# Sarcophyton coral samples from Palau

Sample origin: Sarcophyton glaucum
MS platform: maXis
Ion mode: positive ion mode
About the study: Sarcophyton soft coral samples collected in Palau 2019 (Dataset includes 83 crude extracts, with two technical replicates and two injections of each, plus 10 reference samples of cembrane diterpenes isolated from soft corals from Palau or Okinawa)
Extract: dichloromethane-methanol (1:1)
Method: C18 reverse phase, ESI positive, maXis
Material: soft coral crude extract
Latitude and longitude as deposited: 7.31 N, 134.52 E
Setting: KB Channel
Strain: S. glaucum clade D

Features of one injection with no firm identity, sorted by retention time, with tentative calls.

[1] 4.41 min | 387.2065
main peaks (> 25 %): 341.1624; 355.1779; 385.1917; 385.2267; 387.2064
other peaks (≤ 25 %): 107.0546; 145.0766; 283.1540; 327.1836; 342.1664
Mass differences fit C2H4O2 to 327.1836.

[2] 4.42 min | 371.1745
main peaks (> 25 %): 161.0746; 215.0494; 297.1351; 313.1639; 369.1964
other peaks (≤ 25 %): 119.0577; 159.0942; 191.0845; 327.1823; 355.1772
No confident match or formula.

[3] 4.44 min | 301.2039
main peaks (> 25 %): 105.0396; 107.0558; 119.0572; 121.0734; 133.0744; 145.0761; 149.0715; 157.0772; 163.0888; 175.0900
Unknown.

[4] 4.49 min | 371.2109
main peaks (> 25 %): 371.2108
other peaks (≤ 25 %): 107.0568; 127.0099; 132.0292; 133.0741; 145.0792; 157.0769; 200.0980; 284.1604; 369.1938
Ranked ion formulas (unconfirmed): C18H32N2O4P+ (30% of fragment height).

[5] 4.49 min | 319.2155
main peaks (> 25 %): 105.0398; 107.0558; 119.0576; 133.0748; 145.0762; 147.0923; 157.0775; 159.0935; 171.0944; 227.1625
No confident match or formula.

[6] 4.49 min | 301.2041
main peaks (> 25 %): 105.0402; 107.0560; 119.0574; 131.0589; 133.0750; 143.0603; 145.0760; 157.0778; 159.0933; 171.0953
Fragments with one fitting formula: 143.0603 C9H7N2+.

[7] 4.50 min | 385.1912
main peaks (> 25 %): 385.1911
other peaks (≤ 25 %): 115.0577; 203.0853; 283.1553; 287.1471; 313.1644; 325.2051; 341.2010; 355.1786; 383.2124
Mass differences fit CO2 to 341.2010. Ranked ion formulas (unconfirmed): C17H29N4O4S+ (62% of fragment height).

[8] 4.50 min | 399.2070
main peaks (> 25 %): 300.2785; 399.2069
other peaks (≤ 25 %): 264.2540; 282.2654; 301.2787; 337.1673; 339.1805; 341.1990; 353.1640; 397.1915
Mass differences fit C2H6O to 353.1640.
